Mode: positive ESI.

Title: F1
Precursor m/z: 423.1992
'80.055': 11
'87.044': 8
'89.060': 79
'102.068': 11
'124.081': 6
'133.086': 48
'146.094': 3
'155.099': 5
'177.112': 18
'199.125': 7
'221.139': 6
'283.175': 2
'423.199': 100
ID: Ion C20H32NaO8+, likely [M+Na]+ of C20H32O8; structure open. This ion alone may not settle the call. (p = 0.75). Retention 313 s.
Peak assignments: m/z 423.199 C20H32NaO8+ precursor | m/z 221.139 C10H21O5+ | m/z 177.112 C8H17O4+ | m/z 133.086 C6H13O3+ | m/z 89.060 C4H9O2+ | m/z 87.044 C4H7O2+

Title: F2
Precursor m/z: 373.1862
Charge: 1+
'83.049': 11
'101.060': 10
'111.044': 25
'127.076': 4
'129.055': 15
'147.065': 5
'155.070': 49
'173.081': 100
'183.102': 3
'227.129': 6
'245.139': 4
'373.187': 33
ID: Ion C18H29O8+, likely [M+H]+ of C18H28O8; structure open. (p = 0.87). Retention 314 s.
Chance of each structure for C18H28O8 [M+H]+: O=C1CCCCC(=O)OCCOC(=O)CCCCC(=O)OCCCCO1 (in silico): 0.12 | O=C1CCCCC(=O)OCCCCOC(=O)CCC(=O)OCCCCO1 (in silico): 0.03 | something else: 0.85
Peak assignments: m/z 373.187 C18H29O8+ precursor | m/z 245.139 C12H21O5+ | m/z 227.129 C12H19O4+ | m/z 173.081 C8H13O4+ | m/z 155.070 C8H11O3+ | m/z 147.065 C6H11O4+ | m/z 129.055 C6H9O3+ | m/z 111.044 C6H7O2+ | m/z 101.060 C5H9O2+ | m/z 83.049 C5H7O+

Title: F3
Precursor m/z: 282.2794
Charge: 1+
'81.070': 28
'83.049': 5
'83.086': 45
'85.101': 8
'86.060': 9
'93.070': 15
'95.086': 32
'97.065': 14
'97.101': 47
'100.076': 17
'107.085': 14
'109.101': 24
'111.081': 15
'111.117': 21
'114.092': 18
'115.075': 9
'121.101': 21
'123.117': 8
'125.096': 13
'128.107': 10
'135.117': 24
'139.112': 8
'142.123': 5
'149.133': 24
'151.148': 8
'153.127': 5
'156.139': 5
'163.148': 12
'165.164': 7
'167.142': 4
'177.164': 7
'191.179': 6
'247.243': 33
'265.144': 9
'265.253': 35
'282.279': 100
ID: Tentatively the lipid FA 18:1 amide (C18H35NO, [M+H]+). (p = 0.64). Retention 315 s.
Peak assignments: m/z 282.279 C18H36NO+ precursor | m/z 265.253 C18H33O+ | m/z 247.243 C18H31+ | m/z 167.142 C11H19O+ | m/z 165.164 C12H21+ | m/z 156.139 C9H18NO+ | m/z 153.127 C10H17O+ | m/z 151.148 C11H19+ | m/z 149.133 C11H17+ | m/z 142.123 C8H16NO+ | m/z 139.112 C9H15O+ | m/z 135.117 C10H15+ | m/z 128.107 C7H14NO+ | m/z 125.096 C8H13O+ | m/z 123.117 C9H15+ | m/z 121.101 C9H13+ | m/z 114.092 C6H12NO+ | m/z 111.117 C8H15+ | m/z 111.081 C7H11O+ | m/z 109.101 C8H13+ | m/z 107.085 C8H11+ | m/z 100.076 C5H10NO+ | m/z 97.101 C7H13+ | m/z 97.065 C6H9O+ | m/z 95.086 C7H11+ | m/z 93.070 C7H9+ | m/z 86.060 C4H8NO+ | m/z 85.101 C6H13+ | m/z 83.086 C6H11+ | m/z 83.049 C5H7O+ | m/z 81.070 C6H9+

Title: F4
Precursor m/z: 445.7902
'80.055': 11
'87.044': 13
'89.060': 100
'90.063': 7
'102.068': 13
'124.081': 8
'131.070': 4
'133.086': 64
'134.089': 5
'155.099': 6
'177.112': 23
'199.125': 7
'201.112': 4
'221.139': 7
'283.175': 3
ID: Fragments with one fitting formula: 133.086 C6H13O3+, 89.060 C4H9O2+, 87.044 C4H7O2+. Possible markers: 133.086 (polyethylene glycol unit), 89.060 (polyethylene glycol unit). Retention 318 s.

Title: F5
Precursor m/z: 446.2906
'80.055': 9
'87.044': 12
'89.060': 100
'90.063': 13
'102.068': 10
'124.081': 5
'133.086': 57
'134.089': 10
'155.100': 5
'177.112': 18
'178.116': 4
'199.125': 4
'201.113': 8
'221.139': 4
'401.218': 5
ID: Fragments with one fitting formula: 133.086 C6H13O3+, 89.060 C4H9O2+, 87.044 C4H7O2+. Possible markers: 133.086 (polyethylene glycol unit), 89.060 (polyethylene glycol unit). Retention 320 s.

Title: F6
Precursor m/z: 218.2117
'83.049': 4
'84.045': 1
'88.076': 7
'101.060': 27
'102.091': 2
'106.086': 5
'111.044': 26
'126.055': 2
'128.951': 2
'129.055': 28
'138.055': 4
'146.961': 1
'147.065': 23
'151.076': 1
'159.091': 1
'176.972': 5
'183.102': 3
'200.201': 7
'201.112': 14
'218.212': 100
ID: Best ion formula, uncertain: C12H28NO2+. Retention 323 s.

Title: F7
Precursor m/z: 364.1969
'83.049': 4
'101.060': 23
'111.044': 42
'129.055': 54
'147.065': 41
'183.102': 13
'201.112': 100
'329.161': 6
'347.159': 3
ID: Tentatively 6-[4-(5-carboxypentanoyloxy)butoxy]-6-oxohexanoic acid, O=C(O)CCCCC(=O)OCCCCOC(=O)CCCCC(=O)O or a related isomer (C16H26O8, [M+NH4]+). Class: Carboxylic acids and derivatives. (p = 0.51). Retention 327 s.
Chance of each structure for C16H26O8 [M+NH4]+: 6-[4-(5-carboxypentanoyloxy)butoxy]-6-oxohexanoic acid, O=C(O)CCCCC(=O)OCCCCOC(=O)CCCCC(=O)O: 0.41 | 6-[3-(5-carboxypentanoyloxy)butoxy]-6-oxohexanoic acid, CC(CCOC(=O)CCCCC(=O)O)OC(=O)CCCCC(=O)O: 0.15 | something else: 0.44
Peak assignments: m/z 201.112 C10H17O4+ | m/z 183.102 C10H15O3+ | m/z 147.065 C6H11O4+ | m/z 129.055 C6H9O3+ | m/z 111.044 C6H7O2+ | m/z 101.060 C5H9O2+ | m/z 83.049 C5H7O+

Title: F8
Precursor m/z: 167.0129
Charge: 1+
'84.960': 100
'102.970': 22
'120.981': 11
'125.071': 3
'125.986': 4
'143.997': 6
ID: Likely inorganic or metal-containing ion. (p = 0.80). Retention 337 s.

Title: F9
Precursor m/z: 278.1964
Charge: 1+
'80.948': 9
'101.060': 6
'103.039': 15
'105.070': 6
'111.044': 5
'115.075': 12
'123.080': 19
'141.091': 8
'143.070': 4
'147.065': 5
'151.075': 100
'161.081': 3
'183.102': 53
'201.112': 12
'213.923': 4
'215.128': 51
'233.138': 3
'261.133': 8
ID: Ion C13H28NO5+, likely [M+NH4]+ of C13H24O5; structure open. (p = 0.87). Retention 344 s.
Peak assignments: m/z 215.128 C11H19O4+ | m/z 201.112 C10H17O4+ | m/z 183.102 C10H15O3+ | m/z 151.075 C9H11O2+ | m/z 147.065 C6H11O4+ | m/z 141.091 C8H13O2+ | m/z 123.080 C8H11O+ | m/z 115.075 C6H11O2+ | m/z 111.044 C6H7O2+ | m/z 105.070 C8H9+ | m/z 103.039 C4H7O3+ | m/z 101.060 C5H9O2+

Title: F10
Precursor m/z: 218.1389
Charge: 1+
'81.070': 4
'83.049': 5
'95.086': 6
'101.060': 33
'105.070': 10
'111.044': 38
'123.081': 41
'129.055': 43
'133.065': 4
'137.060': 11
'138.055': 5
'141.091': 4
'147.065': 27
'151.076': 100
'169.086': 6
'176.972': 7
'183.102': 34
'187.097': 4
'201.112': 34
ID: Ion formula C10H20NO4+; adduct and structure open. A better scan would help confirm this. (p = 0.98). Retention 354 s.
Peak assignments: m/z 201.112 C10H17O4+ | m/z 187.097 C9H15O4+ | m/z 183.102 C10H15O3+ | m/z 169.086 C9H13O3+ | m/z 151.076 C9H11O2+ | m/z 147.065 C6H11O4+ | m/z 137.060 C8H9O2+ | m/z 129.055 C6H9O3+ | m/z 123.081 C8H11O+ | m/z 111.044 C6H7O2+ | m/z 105.070 C8H9+ | m/z 101.060 C5H9O2+ | m/z 95.086 C7H11+ | m/z 83.049 C5H7O+

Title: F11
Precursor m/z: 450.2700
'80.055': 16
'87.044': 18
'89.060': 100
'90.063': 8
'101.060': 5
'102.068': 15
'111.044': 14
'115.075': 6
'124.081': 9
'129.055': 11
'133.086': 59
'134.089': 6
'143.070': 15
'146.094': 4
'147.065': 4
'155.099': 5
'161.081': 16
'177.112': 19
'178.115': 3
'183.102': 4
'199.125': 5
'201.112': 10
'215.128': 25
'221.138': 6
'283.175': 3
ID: Ion C21H40NO9+, likely [M+NH4]+ of C21H36O9; structure open. A better scan would help confirm this. (p = 0.91). Retention 364 s.
Peak assignments: m/z 221.138 C10H21O5+ | m/z 215.128 C11H19O4+ | m/z 201.112 C10H17O4+ | m/z 177.112 C8H17O4+ | m/z 161.081 C7H13O4+ | m/z 147.065 C6H11O4+ | m/z 143.070 C7H11O3+ | m/z 133.086 C6H13O3+ | m/z 129.055 C6H9O3+ | m/z 115.075 C6H11O2+ | m/z 111.044 C6H7O2+ | m/z 101.060 C5H9O2+ | m/z 89.060 C4H9O2+ | m/z 87.044 C4H7O2+

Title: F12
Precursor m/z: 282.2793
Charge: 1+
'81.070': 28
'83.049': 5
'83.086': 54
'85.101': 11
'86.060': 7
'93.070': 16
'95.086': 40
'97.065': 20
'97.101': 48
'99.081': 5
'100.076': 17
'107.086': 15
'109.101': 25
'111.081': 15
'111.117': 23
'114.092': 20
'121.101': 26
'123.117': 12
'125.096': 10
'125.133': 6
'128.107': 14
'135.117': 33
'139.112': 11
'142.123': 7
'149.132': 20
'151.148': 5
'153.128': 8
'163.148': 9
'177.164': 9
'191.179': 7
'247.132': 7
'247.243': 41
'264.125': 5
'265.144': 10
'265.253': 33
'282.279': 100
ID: Tentatively the lipid FA 18:1 amide (C18H35NO, [M+H]+). (p = 0.64). Retention 368 s.
Peak assignments: m/z 282.279 C18H36NO+ precursor | m/z 265.253 C18H33O+ | m/z 247.243 C18H31+ | m/z 153.128 C10H17O+ | m/z 151.148 C11H19+ | m/z 149.132 C11H17+ | m/z 142.123 C8H16NO+ | m/z 139.112 C9H15O+ | m/z 135.117 C10H15+ | m/z 128.107 C7H14NO+ | m/z 125.133 C9H17+ | m/z 125.096 C8H13O+ | m/z 123.117 C9H15+ | m/z 121.101 C9H13+ | m/z 114.092 C6H12NO+ | m/z 111.117 C8H15+ | m/z 111.081 C7H11O+ | m/z 109.101 C8H13+ | m/z 107.086 C8H11+ | m/z 100.076 C5H10NO+ | m/z 99.081 C6H11O+ | m/z 97.101 C7H13+ | m/z 97.065 C6H9O+ | m/z 95.086 C7H11+ | m/z 93.070 C7H9+ | m/z 86.060 C4H8NO+ | m/z 85.101 C6H13+ | m/z 83.086 C6H11+ | m/z 83.049 C5H7O+ | m/z 81.070 C6H9+

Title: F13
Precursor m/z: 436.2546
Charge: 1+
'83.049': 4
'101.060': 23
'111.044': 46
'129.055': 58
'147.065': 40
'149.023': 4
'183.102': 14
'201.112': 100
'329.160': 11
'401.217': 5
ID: Tentatively (AA-BD)2 linear, O=C(O)CCCCC(=O)OCCCCOC(=O)CCCCC(=O)OCCCCO (C20H34O9, [M+NH4]+). Class: Hydroxy acids and derivatives. (p = 0.63). Retention 392 s.
Chance of each structure for C20H34O9 [M+NH4]+: (AA-BD)2 linear, O=C(O)CCCCC(=O)OCCCCOC(=O)CCCCC(=O)OCCCCO: 0.63 | something else: 0.37
Peak assignments: m/z 401.217 C20H33O8+ | m/z 201.112 C10H17O4+ | m/z 183.102 C10H15O3+ | m/z 149.023 C8H5O3+ | m/z 147.065 C6H11O4+ | m/z 129.055 C6H9O3+ | m/z 111.044 C6H7O2+ | m/z 101.060 C5H9O2+

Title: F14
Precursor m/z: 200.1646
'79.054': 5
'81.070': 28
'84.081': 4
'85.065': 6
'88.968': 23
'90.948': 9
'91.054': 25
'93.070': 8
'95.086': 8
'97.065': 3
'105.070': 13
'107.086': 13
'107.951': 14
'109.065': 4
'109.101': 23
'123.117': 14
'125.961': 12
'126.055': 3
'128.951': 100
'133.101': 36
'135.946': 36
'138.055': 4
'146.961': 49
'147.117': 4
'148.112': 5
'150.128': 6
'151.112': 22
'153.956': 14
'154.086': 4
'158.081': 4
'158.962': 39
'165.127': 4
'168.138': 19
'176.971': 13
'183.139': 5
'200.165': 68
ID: Best ion formula, uncertain: C11H22NO2+. Some main peaks are unassigned, so the spectrum may be mixed. Retention 410 s.

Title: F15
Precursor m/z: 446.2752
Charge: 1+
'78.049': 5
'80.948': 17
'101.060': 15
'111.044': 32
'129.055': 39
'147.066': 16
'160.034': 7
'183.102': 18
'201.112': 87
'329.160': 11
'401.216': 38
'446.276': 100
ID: Best ion formula, uncertain: C22H40NO8+. (p = 0.72). Retention 413 s.
Peak assignments: m/z 446.276 C22H40NO8+ precursor | m/z 401.216 C20H33O8+ | m/z 329.160 C16H25O7+ | m/z 201.112 C10H17O4+ | m/z 183.102 C10H15O3+ | m/z 147.066 C6H11O4+ | m/z 129.055 C6H9O3+ | m/z 111.044 C6H7O2+ | m/z 101.060 C5H9O2+

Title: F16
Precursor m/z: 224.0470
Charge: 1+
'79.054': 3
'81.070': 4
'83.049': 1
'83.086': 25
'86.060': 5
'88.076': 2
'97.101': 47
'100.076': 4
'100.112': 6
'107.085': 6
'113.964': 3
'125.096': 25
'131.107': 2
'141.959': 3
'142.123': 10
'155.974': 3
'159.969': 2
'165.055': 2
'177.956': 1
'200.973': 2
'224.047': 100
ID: Fragments with one fitting formula: 107.085 C8H11+, 86.060 C4H8NO+, 81.070 C6H9+, 79.054 C6H7+. Retention 426 s.

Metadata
Source given for the study: environmental samples
Acquired on: Q Exactive
Preparation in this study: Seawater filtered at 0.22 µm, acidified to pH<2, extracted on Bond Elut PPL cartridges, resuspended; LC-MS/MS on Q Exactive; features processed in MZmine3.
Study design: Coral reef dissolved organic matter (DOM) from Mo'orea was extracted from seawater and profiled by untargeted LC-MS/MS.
Setting: coral reef, Mo'orea
Method: Q Exactive LC-MS/MS, PPL extract
Material: seawater DOM (PPL extract)
Title: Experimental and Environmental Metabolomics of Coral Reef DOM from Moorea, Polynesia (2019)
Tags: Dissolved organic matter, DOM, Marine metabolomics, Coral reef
